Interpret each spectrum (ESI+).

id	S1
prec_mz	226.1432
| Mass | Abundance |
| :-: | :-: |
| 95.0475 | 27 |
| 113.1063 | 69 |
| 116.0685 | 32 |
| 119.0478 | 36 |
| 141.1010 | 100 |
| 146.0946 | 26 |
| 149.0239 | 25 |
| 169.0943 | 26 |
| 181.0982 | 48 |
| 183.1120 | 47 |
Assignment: Tentative composition C12H20NO3+. This scan alone may not settle the call. Much of the strong signal is not assigned to this ion. Eluted at 1.6 min.

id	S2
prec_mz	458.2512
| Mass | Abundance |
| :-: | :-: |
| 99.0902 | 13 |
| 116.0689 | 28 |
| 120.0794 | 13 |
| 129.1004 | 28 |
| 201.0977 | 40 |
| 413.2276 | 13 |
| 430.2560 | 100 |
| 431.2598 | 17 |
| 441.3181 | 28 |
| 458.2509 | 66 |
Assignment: Tentative composition C22H32N7O4+. This scan alone may not settle the call. Eluted at 5.1 min.
Peak assignments: 458.2509 C22H32N7O4+ (precursor); 430.2560 C21H32N7O3+; 413.2276 C21H29N6O3+; 129.1004 C6H13N2O+; 120.0794 C8H10N+; 116.0689 C5H10NO2+; 99.0902 C5H11N2+

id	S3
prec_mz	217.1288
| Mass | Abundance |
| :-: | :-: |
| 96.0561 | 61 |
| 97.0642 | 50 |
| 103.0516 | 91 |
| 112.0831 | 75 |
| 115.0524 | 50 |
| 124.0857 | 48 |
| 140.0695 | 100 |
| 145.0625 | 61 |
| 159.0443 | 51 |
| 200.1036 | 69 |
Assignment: Unknown. Eluted at 5.0 min.

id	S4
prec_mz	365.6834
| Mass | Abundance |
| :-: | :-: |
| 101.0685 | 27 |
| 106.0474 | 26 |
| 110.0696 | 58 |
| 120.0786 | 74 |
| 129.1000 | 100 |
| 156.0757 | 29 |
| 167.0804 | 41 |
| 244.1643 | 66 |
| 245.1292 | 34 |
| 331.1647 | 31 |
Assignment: Low-mass fragments fit 106.0474 C3H8NO3+, 101.0685 C4H9N2O+. Eluted at 4.3 min.

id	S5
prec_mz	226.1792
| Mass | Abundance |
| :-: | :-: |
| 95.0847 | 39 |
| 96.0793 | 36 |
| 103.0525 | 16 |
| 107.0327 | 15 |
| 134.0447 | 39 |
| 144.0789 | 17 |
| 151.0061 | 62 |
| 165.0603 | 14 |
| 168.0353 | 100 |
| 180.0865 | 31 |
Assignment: Tentative composition C13H24NO2+. Much of the strong signal is not assigned to this ion. Eluted at 6.8 min.

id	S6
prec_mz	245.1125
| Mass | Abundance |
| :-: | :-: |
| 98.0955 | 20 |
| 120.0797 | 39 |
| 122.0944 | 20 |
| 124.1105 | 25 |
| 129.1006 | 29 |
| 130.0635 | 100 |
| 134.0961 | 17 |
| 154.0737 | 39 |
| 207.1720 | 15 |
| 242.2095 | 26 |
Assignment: Low-mass fragments fit 98.0955 C6H12N+. Candidate ion formulas, none certain: C10H17N2O5+ (74% of fragment height). Eluted at 5.7 min.

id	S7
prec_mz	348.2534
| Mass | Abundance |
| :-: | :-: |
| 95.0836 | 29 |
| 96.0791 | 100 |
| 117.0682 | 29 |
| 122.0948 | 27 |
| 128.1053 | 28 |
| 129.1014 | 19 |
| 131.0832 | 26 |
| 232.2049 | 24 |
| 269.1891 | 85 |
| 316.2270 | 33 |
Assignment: Precursor loses CH4O to 316.2270. Candidate ion formulas, none certain: C21H34NO3+ (88% of fragment height). Under C21H34NO3+: assigned ions: 316.2270 C20H30NO2+, 269.1891 C19H25O+, 232.2049 C16H26N+, 131.0832 C10H11+, 128.1053 C7H14NO+, 122.0948 C8H12N+, 117.0682 C9H9+, 96.0791 C6H10N+, 95.0836 C7H11+. Eluted at 7.5 min.

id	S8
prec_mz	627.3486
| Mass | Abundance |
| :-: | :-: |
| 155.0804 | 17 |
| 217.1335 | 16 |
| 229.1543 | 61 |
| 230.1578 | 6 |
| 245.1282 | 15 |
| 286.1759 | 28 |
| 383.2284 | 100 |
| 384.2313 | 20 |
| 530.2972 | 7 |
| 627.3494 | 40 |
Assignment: Likely Isoleucine, L-prolyl-phenylalanyl-prolylglycyl-prolyl-, CCC(C)C(NC(=O)C1CCCN1C(=O)CNC(=O)C1CCCN1C(=O)C(Cc1ccccc1)NC(=O)C1CCCN1)C(=O)O or a close isomer (C32H46N6O7, [M+H]+). Likely class: Polypeptides. Eluted at 5.3 min.
Ranked candidates for C32H46N6O7 [M+H]+: Isoleucine, L-prolyl-phenylalanyl-prolylglycyl-prolyl-, CCC(C)C(NC(=O)C1CCCN1C(=O)CNC(=O)C1CCCN1C(=O)C(Cc1ccccc1)NC(=O)C1CCCN1)C(=O)O (71%); CC(C)CC(NC(=O)C1CCCN1C(=O)CNC(=O)C1CCCN1C(=O)C(Cc1ccccc1)NC(=O)C1CCCN1)C(=O)O (in silico) (3%); none of these (26%)
Peak assignments: 627.3494 C32H47N6O7+ (precursor); 530.2972 C27H40N5O6+; 217.1335 C13H17N2O+; 155.0804 C7H11N2O2+

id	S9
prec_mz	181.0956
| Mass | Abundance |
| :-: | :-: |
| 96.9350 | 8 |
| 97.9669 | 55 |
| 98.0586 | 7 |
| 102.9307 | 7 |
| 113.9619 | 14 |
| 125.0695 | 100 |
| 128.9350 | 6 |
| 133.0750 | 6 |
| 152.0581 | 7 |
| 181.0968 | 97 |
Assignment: Tentative composition C9H13N2O2+. This scan alone may not settle the call. Eluted at 3.2 min.
Peak assignments: 181.0968 C9H13N2O2+ (precursor); 133.0750 C8H9N2+; 125.0695 C6H9N2O+; 98.0586 C5H8NO+

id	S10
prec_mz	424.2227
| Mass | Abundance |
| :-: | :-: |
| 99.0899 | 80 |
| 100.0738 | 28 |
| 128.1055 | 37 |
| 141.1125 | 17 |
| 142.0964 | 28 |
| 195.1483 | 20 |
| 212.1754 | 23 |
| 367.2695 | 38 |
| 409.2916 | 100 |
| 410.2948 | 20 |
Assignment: Low-mass fragments fit 99.0899 C5H11N2+. Eluted at 4.8 min.

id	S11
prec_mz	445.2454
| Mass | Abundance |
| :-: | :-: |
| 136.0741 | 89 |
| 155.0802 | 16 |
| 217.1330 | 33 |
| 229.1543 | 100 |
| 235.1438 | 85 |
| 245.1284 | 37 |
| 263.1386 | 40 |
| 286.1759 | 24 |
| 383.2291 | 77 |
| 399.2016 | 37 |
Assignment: Precursor loses C2H6O to 399.2016. Candidate ion formulas, none certain: C28H33N2O3+ (94% of fragment height). Eluted at 6.0 min.

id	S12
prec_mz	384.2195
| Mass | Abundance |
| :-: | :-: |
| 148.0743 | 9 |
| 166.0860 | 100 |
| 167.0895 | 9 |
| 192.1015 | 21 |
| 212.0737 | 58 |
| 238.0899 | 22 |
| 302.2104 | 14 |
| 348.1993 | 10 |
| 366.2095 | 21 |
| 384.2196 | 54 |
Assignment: Precursor loses H2O to 366.2095, 2 H2O to 348.1993. Candidate ion formulas, none certain: C20H34NO4S+ (93% of fragment height). Under C20H34NO4S+: main product ions: 366.2095 C20H32NO3S+, 348.1993 C20H30NO2S+, 238.0899 C12H16NO2S+, 212.0737 C10H14NO2S+, 166.0860 C9H12NO2+, 148.0743 C9H10NO+. Eluted at 7.6 min.

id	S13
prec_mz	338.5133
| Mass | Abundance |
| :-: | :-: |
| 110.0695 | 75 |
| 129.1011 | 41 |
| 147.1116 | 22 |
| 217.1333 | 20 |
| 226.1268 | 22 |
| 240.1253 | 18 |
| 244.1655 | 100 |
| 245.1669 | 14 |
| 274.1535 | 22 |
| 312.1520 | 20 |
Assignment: No annotation. Eluted at 3.6 min.

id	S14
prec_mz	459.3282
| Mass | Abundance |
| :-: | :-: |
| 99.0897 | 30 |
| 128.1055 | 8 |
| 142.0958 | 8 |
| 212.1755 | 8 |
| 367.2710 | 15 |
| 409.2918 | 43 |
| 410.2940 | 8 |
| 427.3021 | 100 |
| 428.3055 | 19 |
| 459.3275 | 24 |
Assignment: Precursor loses CH4O to 427.3021. Low-mass fragments fit 99.0897 C5H11N2+. Candidate ion formulas, none certain: C21H43N6O5+ (100% of fragment height). Eluted at 4.9 min.

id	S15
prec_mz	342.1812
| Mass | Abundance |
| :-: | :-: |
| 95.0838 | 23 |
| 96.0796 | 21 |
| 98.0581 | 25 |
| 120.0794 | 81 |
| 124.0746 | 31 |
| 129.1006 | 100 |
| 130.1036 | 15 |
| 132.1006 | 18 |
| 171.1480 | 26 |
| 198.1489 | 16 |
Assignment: Candidate ion formulas, none certain: C19H24N3O3+ (81% of fragment height). Eluted at 6.0 min.

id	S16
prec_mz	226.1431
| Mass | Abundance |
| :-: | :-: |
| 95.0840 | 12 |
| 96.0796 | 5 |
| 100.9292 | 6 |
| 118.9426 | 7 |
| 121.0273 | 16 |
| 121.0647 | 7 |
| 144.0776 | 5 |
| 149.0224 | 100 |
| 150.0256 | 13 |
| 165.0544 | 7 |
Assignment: Tentative composition C12H20NO3+. Much of the strong signal is not assigned to this ion. Eluted at 7.8 min.

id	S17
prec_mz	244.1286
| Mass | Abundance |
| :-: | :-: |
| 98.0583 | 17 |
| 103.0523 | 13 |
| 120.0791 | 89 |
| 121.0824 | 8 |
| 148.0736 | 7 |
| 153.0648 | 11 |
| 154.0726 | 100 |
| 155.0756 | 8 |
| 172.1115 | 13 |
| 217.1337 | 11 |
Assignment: Precursor loses C3H9NO2 to 153.0648. Candidate ion formulas, none certain: C10H18N3O4+ (83% of fragment height). Eluted at 4.4 min.

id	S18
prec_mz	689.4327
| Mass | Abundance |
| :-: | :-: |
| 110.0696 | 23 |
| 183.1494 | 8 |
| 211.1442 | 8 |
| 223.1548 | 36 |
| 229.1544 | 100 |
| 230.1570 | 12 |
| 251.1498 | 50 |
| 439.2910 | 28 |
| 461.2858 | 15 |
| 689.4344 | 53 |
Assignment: [M+H]+ of C34H56N8O7; a weak lead is CC(C)CC(NC(=O)C1CCCN1C(=O)C(CC(C)C)NC(=O)C1CCCN1C(=O)C(CC(C)C)NC(=O)C(N)Cc1cnc[nH]1)C(=O)O or something close to it. Eluted at 5.5 min.
Ranked candidates for C34H56N8O7 [M+H]+: CC(C)CC(NC(=O)C1CCCN1C(=O)C(CC(C)C)NC(=O)C1CCCN1C(=O)C(CC(C)C)NC(=O)C(N)Cc1cnc[nH]1)C(=O)O (31%); CC(C)CC(N)C(=O)NC(Cc1cnc[nH]1)C(=O)NC(CC(C)C)C(=O)N1CCCC1C(=O)NC(CC(C)C)C(=O)N1CCCC1C(=O)O (4%); none of these (65%)
Peak assignments: 689.4344 C34H57N8O7+ (precursor); 183.1494 C10H19N2O+; 110.0696 C5H8N3+

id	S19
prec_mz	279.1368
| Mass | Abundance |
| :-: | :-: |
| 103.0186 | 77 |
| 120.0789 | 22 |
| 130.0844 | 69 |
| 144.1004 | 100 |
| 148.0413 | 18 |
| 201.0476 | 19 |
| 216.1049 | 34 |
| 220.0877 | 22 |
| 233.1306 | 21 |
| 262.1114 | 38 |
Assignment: Tentative composition C11H23N2O4S+. This scan alone may not settle the call. Eluted at 3.4 min.
Peak assignments: 233.1306 C10H21N2O2S+; 216.1049 C10H18NO2S+; 148.0413 C5H10NO2S+; 144.1004 C7H14NO2+; 130.0844 C6H12NO2+; 120.0789 C8H10N+

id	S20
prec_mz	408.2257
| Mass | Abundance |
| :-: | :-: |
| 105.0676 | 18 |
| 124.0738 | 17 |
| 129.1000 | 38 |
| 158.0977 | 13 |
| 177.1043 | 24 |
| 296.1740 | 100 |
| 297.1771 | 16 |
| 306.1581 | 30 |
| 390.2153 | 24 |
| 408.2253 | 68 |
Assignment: Precursor loses H2O to 390.2153. Eluted at 7.9 min.

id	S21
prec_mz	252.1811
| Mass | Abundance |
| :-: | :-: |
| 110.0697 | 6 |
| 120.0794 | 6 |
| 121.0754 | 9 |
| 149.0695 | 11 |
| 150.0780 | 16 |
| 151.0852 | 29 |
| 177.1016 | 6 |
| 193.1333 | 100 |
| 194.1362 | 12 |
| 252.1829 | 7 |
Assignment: Unassigned. Eluted at 3.6 min.

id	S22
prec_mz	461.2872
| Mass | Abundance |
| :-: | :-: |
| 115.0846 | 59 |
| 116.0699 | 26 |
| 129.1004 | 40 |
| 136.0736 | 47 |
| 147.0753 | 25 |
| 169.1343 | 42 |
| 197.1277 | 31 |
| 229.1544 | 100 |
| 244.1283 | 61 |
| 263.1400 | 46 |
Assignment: Low-mass fragments fit 116.0699 C5H10NO2+, 115.0846 C5H11N2O+. Eluted at 5.6 min.

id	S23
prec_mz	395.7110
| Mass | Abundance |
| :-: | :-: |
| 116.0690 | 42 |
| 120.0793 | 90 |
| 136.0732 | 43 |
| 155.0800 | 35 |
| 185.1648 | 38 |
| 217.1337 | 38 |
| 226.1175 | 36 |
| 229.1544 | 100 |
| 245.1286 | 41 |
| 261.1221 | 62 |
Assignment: Low-mass fragments fit 116.0690 C5H10NO2+. Eluted at 5.8 min.

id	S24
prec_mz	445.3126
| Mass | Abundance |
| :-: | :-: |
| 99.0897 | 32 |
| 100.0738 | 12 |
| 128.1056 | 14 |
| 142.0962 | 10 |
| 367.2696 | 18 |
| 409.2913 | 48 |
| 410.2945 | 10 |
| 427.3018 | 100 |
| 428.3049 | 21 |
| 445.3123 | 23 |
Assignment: Tentative composition C20H41N6O5+. This ion alone may not settle the call. Eluted at 4.7 min.
Peak assignments: 445.3123 C20H41N6O5+ (precursor); 427.3018 C20H39N6O4+; 409.2913 C20H37N6O3+; 367.2696 C19H35N4O3+; 142.0962 C6H12N3O+; 128.1056 C7H14NO+; 100.0738 C5H10NO+; 99.0897 C5H11N2+

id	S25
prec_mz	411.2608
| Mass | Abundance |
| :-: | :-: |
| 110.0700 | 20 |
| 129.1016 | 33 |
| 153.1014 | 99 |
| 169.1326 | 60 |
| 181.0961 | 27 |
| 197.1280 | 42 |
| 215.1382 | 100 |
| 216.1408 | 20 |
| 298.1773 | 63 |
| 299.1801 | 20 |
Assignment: Tentative composition C20H35N4O5+. Eluted at 4.3 min.
Peak assignments: 298.1773 C19H24NO2+; 215.1382 C10H19N2O3+; 197.1280 C10H17N2O2+; 181.0961 C9H13N2O2+; 169.1326 C9H17N2O+; 153.1014 C8H13N2O+; 129.1016 C6H13N2O+; 110.0700 C5H8N3+

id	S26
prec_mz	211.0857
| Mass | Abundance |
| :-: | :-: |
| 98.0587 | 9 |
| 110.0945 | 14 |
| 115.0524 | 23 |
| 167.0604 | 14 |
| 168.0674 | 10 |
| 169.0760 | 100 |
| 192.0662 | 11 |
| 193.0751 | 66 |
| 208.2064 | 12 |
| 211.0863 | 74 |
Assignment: Likely 1-acetyl beta carboline, CC(=O)c1nccc2c1[nH]c1ccccc12 (C13H10N2O, [M+H]+). Eluted at 7.1 min.
Ranked candidates for C13H10N2O [M+H]+: 1-acetyl beta carboline, CC(=O)c1nccc2c1[nH]c1ccccc12 (90%); none of these (10%)
Peak assignments: 211.0863 C13H11N2O+ (precursor); 193.0751 C13H9N2+; 169.0760 C11H9N2+; 167.0604 C11H7N2+; 115.0524 C9H7+

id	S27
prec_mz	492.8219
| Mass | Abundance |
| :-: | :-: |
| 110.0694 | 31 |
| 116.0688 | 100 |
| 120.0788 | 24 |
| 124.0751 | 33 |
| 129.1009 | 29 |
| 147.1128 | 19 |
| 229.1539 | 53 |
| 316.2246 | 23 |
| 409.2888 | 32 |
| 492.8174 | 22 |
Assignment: Low-mass fragments fit 116.0688 C5H10NO2+. Eluted at 6.3 min.

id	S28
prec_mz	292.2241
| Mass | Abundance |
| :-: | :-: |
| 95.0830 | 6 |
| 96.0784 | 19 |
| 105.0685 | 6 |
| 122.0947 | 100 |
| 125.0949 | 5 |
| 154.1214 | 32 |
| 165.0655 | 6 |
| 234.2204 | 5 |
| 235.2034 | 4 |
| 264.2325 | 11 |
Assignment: Candidate ion formulas, none certain: C18H30NO2+ (83% of fragment height). If right, neutral C18H29NO2, [M+H]+. Under C18H30NO2+: peaks explained: 264.2325 C17H30NO+, 235.2034 C16H27O+, 234.2204 C16H28N+, 154.1214 C9H16NO+, 125.0949 C8H13O+, 122.0947 C8H12N+, 105.0685 C8H9+, 96.0784 C6H10N+, 95.0830 C7H11+. Eluted at 7.4 min.

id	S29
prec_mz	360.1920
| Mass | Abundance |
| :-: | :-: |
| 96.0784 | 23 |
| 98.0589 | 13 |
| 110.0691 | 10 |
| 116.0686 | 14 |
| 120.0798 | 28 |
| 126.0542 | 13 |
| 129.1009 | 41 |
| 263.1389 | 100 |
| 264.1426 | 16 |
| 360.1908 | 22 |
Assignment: Tentative composition C19H26N3O4+. This scan alone may not settle the call. Eluted at 5.2 min.
Ranked candidates for C19H25N3O4 [M+H]+: Pro-Pro-Phe, O=C(O)C(Cc1ccccc1)NC(=O)C1CCCN1C(=O)C1CCCN1 (25%); Pro-Phe-Pro, O=C(NC(Cc1ccccc1)C(=O)N1CCCC1C(=O)O)C1CCCN1 (6%); Phe-Pro-Pro, NC(Cc1ccccc1)C(=O)N1CCCC1C(=O)N1CCCC1C(=O)O (4%); none of these (65%)
Peak assignments: 360.1908 C19H26N3O4+ (precursor); 129.1009 C6H13N2O+; 126.0542 C6H8NO2+; 120.0798 C8H10N+; 116.0686 C5H10NO2+; 110.0691 C5H8N3+; 98.0589 C5H8NO+; 96.0784 C6H10N+

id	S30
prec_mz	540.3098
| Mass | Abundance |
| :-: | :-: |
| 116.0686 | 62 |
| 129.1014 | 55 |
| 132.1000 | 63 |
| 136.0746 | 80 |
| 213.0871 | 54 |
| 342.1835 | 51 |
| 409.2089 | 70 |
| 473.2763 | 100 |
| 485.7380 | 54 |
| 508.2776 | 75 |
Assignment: Precursor loses CH4O to 508.2776. Low-mass fragments fit 116.0686 C5H10NO2+. Eluted at 6.9 min.

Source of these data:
Organism: Xenorhabdus
Instrument: impact
Preparation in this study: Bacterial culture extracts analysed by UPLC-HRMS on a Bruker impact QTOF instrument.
Title: Xenorhabdus Photorhabdus GoetheUni
